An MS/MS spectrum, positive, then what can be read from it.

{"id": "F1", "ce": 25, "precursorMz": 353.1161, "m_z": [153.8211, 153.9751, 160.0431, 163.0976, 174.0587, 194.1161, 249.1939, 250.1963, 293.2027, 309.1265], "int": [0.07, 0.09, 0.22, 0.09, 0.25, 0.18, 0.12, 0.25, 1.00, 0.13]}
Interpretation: Precursor loses CO2 to 309.1265. Fragments with one fitting formula: 163.0976 C7H15O4+. Retention 0.8 min.

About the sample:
Species: Homo sapiens
Instrument: Thermo Q Exactive Orbitrap
Sample metadata: blank injection
Medium: DMEM with 10% fetal bovine serum
Extract: methanol-chloroform lipid extraction
Strain: RCC4
Method: positive ion mode
Material: renal cancer cells
Genotype: control shRNA (shNC)
Title: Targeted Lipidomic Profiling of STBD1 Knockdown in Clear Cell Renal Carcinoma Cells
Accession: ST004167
